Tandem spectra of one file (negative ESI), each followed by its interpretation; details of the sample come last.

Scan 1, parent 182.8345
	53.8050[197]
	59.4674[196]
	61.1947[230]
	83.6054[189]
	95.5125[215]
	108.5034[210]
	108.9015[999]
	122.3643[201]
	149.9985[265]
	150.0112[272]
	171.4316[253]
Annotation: Reads as inorganic or metal-containing ion. A better scan would help confirm this. (p = 0.78). RT 0.7 min. Collision energy 35.

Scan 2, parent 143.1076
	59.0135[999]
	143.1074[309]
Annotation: Likely formula C8H16O2 ([M-H]-, ion C8H15O2-). (p = 0.73). RT 0.7 min. Collision energy 35.
Candidates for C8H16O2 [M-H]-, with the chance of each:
Hexyl acetate, CCCCCCOC(C)=O: 0.25
not listed: 0.75

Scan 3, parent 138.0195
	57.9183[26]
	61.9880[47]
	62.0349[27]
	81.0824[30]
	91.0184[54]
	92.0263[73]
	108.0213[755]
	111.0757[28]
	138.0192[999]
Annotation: Likely formula C6H5NO3 ([M-H]-, ion C6H4NO3-). RT 0.7 min. Collision energy 35.

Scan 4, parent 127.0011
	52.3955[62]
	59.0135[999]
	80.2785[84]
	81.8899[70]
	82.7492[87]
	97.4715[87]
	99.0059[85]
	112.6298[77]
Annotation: Ion formula probably C3H2F3O2-. A better scan would help confirm this. Some main peaks are unassigned, so the spectrum may be mixed. RT 0.7 min. Collision energy 35.

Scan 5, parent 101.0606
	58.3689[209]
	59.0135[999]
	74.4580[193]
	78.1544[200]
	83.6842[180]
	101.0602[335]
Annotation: Likely formula C5H10O2 ([M-H]-, ion C5H9O2-). A better scan would help confirm this. (p = 0.72). RT 0.7 min. Collision energy 35.

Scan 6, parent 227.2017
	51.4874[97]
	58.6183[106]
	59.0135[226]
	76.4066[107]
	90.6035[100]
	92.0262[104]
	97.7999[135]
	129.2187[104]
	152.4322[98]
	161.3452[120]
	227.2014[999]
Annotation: Composition C14H27O2-; not identified further. A better scan would help confirm this. RT 0.7 min. Collision energy 35.

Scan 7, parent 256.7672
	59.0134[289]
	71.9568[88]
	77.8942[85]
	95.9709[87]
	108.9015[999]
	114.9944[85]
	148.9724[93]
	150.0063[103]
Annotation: Reads as inorganic or metal-containing ion. A better scan would help confirm this. (p = 0.78). RT 0.7 min. Collision energy 35.

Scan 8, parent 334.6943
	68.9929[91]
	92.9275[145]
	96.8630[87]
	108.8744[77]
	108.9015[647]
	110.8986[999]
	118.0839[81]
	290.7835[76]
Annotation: Reads as inorganic or metal-containing ion. (p = 0.80). RT 0.7 min. Collision energy 35.

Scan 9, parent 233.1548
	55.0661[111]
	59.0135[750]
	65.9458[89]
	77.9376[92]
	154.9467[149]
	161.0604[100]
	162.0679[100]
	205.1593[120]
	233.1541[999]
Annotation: Main product ions: 205.1593 C14H21O-, 161.0604 C10H9O2-, 59.0135 C2H3O2-. Likely formula C15H22O2 ([M-H]-, ion C15H21O2-). (p = 0.78). RT 0.7 min. Collision energy 35.

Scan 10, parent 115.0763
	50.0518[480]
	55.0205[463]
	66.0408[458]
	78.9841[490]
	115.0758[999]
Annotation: Ion formula probably C6H11O2-. A better scan would help confirm this. Some main peaks are unassigned, so the spectrum may be mixed. RT 0.7 min. Collision energy 35.

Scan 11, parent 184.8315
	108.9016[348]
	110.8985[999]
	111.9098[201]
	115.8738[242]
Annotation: Reads as inorganic or metal-containing ion. (p = 0.65). RT 0.8 min. Collision energy 35.

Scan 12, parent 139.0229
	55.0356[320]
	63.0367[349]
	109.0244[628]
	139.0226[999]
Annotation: Ion formula probably C6H4NO3-. The selected precursor is its M+1 isotope peak. RT 0.8 min. Collision energy 35.

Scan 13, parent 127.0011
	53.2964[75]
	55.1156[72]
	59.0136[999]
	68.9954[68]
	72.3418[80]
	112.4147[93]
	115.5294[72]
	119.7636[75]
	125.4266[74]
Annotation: Ion formula probably C3H2F3O2-. A better scan would help confirm this. Some main peaks are unassigned, so the spectrum may be mixed. RT 0.8 min. Collision energy 35.

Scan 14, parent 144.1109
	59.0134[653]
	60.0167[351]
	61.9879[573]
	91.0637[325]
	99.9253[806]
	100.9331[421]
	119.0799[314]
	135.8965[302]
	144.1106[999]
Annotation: Ion formula probably C8H15O2-. The selected precursor is its M+1 isotope peak. RT 0.8 min. Collision energy 35.

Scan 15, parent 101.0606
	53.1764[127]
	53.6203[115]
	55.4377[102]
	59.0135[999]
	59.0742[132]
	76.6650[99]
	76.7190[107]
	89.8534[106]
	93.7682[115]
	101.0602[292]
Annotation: Ion formula probably C5H9O2-. (p = 0.66). RT 0.8 min. Collision energy 35.
Candidates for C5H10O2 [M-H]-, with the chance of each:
Propyl acetate, CCCOC(C)=O: 0.19
Isopropyl acetate, CC(=O)OC(C)C: 0.08
not listed: 0.73

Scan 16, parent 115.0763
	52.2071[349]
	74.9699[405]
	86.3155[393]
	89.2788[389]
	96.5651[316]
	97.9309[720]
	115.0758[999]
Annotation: Ion formula probably C6H11O2-. A better scan would help confirm this. Some main peaks are unassigned, so the spectrum may be mixed. RT 0.8 min. Collision energy 35.

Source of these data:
Sample origin: Vibrio cholerae
Instrument: Thermo Fusion Orbitrap
Material: bacterial cells
Strain: N16961 background
Method: hilic neg
This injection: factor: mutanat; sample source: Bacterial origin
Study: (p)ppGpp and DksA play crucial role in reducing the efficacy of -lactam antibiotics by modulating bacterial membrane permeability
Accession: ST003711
